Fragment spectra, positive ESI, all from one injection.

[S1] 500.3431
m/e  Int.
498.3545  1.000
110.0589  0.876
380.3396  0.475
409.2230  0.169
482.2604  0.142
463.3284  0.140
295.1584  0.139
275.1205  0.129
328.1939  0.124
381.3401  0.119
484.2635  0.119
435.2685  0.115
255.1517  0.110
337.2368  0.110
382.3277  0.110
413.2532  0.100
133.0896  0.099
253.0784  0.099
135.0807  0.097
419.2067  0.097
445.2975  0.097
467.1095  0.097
No formula scored well. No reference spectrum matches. Elutes at 14.9 min.

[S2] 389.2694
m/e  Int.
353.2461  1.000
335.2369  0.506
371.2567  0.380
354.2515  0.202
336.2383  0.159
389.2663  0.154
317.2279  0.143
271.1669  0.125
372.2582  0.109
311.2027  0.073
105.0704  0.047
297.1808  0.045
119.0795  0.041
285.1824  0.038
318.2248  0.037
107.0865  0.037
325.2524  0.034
Mass differences fit H2O to 371.2567, 2 H2O to 353.2461. Peaks explained: 371.2567 C24H35O3+, 353.2461 C24H33O2+, 335.2369 C24H31O+, 271.1669 C18H23O2+, 105.0704 C8H9+. C24H37O4+; most likely C24H36O4 as [M+H]+. No structure assigned. Class: Steroids and steroid derivatives. (p = 0.79). Elutes at 15.0 min.

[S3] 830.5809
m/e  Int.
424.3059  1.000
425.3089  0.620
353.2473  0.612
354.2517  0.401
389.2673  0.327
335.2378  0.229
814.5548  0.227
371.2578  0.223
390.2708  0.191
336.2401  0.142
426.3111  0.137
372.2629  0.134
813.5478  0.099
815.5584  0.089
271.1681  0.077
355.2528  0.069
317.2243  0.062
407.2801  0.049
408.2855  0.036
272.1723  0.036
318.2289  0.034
[2M+NH4]+ of C24H38O5; probably 7-Ketodeoxycholic acid, CC(CCC(=O)O)C1CCC2C3C(=O)CC4CC(O)CCC4(C)C3CC(O)C12C or a near isomer. This ion alone may not settle the call. (p = 0.78). Elutes at 15.0 min.

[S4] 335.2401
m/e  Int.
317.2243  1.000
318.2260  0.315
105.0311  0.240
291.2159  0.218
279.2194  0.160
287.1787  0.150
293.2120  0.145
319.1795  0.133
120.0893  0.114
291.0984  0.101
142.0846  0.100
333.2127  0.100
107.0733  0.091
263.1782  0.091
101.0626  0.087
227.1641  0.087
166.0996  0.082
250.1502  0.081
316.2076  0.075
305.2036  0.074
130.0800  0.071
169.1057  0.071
Mass differences fit H2O to 317.2243. Tentative composition C24H31O+. This ion alone may not settle the call. Elutes at 15.1 min.

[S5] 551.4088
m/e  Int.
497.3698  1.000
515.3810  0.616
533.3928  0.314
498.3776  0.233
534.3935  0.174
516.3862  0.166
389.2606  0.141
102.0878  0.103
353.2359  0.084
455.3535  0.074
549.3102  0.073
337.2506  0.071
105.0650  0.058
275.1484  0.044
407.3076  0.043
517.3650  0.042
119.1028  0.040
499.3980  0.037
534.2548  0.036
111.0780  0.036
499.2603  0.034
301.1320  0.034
Mass differences fit H2O to 533.3928, 2 H2O to 515.3810, 3 H2O to 497.3698. Assigned ions: 533.3928 C31H53N2O5+, 515.3810 C31H51N2O4+, 498.3776 C28H52NO6+, 497.3698 C31H49N2O3+, 455.3535 C30H47O3+, 389.2606 C19H37N2O6+. C31H55N2O6+; most likely C31H54N2O6 as [M+H]+. No structure assigned. Class: Steroids and steroid derivatives. (p = 0.83). Elutes at 15.1 min.
Structure candidates for C31H54N2O6 [M+H]+, most likely first: Murecholamide, CC(=O)N(O)CCCCCNC(=O)CCC(C)C1CCC2C3C(O)CC4CC(O)CCC4(C)C3CC(O)C12C, p=0.49; something else, p=0.51

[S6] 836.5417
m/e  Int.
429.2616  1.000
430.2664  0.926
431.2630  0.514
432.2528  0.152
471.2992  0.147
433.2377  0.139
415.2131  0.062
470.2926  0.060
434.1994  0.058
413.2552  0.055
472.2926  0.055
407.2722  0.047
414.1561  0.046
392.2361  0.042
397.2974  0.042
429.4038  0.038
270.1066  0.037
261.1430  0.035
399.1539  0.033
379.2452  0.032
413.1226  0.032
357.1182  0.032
Ion formula C48H76NaO10+; adduct and structure open. The selected precursor is its M+1 isotope peak. (p = 0.94). Elutes at 15.1 min.

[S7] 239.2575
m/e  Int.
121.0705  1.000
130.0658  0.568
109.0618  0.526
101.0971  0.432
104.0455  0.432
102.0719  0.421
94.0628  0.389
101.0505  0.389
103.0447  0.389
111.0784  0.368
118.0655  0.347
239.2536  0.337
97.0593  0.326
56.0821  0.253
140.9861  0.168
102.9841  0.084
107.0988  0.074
No formula scored well. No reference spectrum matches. Elutes at 15.2 min.

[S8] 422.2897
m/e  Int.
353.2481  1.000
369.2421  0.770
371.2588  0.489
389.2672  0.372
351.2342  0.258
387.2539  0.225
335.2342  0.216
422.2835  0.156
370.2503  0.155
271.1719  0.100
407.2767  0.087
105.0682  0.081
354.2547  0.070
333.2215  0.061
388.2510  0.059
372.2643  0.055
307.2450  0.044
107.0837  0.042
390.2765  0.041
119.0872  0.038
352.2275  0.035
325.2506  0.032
Ion formula C24H40NO5+; adduct and structure open. This scan alone may not settle the call. Elutes at 15.2 min.

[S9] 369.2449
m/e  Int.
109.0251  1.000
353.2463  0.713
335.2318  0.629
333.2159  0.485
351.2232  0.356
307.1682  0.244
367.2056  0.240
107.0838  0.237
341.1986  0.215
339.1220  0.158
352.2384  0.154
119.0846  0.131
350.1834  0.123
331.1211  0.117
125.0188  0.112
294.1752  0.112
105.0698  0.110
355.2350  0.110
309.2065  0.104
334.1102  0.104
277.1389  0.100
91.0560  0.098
Ion formula C24H33O3+; adduct and structure open. This ion alone may not settle the call. Much of the strong signal is not assigned to this ion. Elutes at 15.2 min.

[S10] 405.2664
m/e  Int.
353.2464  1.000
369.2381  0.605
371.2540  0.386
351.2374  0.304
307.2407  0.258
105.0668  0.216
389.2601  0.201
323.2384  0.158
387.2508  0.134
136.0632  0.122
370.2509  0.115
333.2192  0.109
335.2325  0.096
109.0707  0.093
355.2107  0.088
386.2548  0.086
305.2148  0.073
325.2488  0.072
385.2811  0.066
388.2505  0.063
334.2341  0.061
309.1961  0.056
Mass differences fit H2O to 387.2508. C24H37O5+; most likely C24H36O5 as [M+H]+. No structure assigned. Elutes at 15.3 min.

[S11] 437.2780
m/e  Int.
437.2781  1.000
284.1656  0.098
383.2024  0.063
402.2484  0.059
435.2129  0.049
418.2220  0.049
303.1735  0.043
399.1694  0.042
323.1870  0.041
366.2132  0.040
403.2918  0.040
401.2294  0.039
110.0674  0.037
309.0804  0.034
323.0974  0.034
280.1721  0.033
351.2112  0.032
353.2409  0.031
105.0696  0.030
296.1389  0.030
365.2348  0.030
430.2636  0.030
Low-mass fragments fit 105.0696 C8H9+. No formula scored well. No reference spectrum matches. Elutes at 15.3 min.

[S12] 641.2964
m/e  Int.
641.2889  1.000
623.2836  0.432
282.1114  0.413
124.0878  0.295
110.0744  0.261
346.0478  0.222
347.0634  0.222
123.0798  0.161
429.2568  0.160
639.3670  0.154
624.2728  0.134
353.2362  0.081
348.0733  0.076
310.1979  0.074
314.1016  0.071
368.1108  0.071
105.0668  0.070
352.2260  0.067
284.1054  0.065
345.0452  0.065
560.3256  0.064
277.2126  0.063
Mass differences fit H2O to 623.2836. Tentative formulas, best first: C30H45N2O13+ (score 0.62, explains 80%); C36H41N4O7+ (score 0.13, explains 85%). Under C30H45N2O13+: peaks explained: 623.2836 C30H43N2O12+, 429.2568 C21H37N2O7+, 348.0733 C9H18NO13+, 347.0634 C19H11N2O5+, 282.1114 C17H16NO3+, 123.0798 C8H11O+. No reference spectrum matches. Elutes at 15.3 min.

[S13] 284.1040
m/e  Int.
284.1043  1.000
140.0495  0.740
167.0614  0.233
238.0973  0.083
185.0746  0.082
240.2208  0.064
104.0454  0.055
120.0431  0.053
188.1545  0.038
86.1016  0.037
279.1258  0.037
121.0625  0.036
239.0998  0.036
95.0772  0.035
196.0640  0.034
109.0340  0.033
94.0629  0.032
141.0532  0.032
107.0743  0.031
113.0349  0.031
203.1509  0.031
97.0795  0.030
Mass differences fit CH2O2 to 238.0973. Fragments: 238.0973 C14H12N3O+, 140.0495 C10H6N+, 120.0431 C7H6NO+, 113.0349 C4H5N2O2+. C15H14N3O3+; most likely C15H13N3O3 as [M+H]+. No structure assigned. Class: Indoles and derivatives. (p = 0.75). Elutes at 15.3 min.
Structure candidates for C15H13N3O3 [M+H]+, most likely first: 2-(9H-pyrido[3,4-b]indole-3-carbonylamino)propanoic acid, CC(NC(=O)c1cc2c(cn1)[nH]c1ccccc12)C(=O)O, p=0.38; methyl 2-(9H-pyrido[3,4-b]indole-3-carbonylamino)acetate, COC(=O)CNC(=O)c1cc2c(cn1)[nH]c1ccccc12, p=0.15; something else, p=0.47

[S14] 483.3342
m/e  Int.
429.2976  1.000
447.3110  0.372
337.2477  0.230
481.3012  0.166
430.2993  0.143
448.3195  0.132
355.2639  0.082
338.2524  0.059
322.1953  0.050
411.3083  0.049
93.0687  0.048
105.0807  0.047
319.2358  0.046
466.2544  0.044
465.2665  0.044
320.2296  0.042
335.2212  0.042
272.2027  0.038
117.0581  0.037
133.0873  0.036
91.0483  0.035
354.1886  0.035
Mass differences fit 2 H2O to 447.3110, 3 H2O to 429.2976. C27H47O7+; most likely C27H46O7 as [M+H]+. No structure assigned. Class: Steroids and steroid derivatives. (p = 0.78). Elutes at 15.3 min.

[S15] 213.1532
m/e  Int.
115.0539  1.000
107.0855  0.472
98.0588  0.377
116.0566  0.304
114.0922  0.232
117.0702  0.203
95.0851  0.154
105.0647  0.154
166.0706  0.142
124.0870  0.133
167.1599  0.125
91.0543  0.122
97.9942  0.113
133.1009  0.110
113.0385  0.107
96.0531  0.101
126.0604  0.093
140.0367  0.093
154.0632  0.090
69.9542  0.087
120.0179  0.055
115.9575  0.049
No formula scored well. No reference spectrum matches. Elutes at 15.4 min.

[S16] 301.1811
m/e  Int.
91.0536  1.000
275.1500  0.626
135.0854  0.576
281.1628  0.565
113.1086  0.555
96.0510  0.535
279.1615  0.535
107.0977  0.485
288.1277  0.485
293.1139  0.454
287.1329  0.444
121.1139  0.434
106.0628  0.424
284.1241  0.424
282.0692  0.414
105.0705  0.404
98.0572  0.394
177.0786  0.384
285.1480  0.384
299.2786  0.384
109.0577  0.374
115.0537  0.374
Mass differences fit C6H12O6 to 121.1139. Low-mass fragments fit 115.0537 C9H7+. No formula scored well. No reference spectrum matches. Elutes at 15.4 min.

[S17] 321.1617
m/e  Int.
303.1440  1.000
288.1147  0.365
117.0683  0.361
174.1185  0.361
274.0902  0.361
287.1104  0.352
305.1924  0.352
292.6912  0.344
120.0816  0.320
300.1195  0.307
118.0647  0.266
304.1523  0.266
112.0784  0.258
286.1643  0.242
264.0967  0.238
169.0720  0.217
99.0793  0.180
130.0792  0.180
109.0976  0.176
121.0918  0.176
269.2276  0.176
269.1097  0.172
Main product ions: 120.0816 C8H10N+, 118.0647 C8H8N+, 117.0683 C9H9+. Tentative composition C20H21N2O2+. Much of the strong signal is not assigned to this ion. Elutes at 15.4 min.

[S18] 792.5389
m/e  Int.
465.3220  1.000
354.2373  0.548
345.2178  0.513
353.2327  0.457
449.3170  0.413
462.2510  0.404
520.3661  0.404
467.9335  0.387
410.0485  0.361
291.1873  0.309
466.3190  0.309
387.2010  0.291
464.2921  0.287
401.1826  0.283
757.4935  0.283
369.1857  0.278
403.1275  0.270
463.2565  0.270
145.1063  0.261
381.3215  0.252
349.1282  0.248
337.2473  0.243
Mass differences fit H2O + NH3 to 757.4935. Low-mass fragments fit 145.1063 C5H13N4O+. No formula scored well. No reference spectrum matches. Elutes at 15.4 min.

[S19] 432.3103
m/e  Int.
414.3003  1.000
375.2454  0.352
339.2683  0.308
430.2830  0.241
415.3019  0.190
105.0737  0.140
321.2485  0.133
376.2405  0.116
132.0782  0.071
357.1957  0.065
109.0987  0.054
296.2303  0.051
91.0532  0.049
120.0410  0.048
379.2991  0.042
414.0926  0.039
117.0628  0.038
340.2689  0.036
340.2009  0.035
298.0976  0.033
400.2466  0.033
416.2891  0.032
Mass differences fit C4H8 to 376.2405. Tentative composition C26H42NO4+. (p = 0.61). Elutes at 15.5 min.

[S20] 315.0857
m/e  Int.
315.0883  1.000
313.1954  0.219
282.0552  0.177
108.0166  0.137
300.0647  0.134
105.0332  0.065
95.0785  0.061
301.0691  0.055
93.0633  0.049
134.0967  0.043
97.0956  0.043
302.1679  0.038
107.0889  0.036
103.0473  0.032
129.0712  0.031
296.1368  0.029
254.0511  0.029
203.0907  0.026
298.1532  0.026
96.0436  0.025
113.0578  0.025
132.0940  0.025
Low-mass fragments fit 134.0967 C9H12N+. No formula scored well. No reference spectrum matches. Elutes at 15.5 min.

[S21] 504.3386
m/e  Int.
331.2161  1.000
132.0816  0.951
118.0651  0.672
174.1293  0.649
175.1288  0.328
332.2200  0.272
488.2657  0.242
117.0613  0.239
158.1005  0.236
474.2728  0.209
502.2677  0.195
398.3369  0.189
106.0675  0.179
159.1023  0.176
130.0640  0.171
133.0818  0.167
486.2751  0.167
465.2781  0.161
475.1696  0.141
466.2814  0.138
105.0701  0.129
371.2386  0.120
Low-mass fragments fit 118.0651 C8H8N+, 105.0701 C8H9+. Tentative formulas, best first: C26H50NO6S+ (score 0.18, explains 63%). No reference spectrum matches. Elutes at 15.5 min.

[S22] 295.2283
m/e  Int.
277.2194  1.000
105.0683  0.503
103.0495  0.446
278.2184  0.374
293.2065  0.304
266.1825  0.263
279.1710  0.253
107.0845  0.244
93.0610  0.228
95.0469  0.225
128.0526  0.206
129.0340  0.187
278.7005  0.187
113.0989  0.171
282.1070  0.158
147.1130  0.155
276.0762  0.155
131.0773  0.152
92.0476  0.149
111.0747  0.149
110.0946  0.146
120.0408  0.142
Tentative composition C18H31O3+. Much of the strong signal is not assigned to this ion. Elutes at 15.6 min.

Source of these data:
Acquired on: micrOTOF-Q II
Preparation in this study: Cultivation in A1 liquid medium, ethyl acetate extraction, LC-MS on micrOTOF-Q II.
Material: bacterial culture extract
Extract: ethyl acetate
Medium: A1 liquid medium
Method: micrOTOF-Q II
Run type: medium control
Title: Marine Bacteria from Sao / Brazil
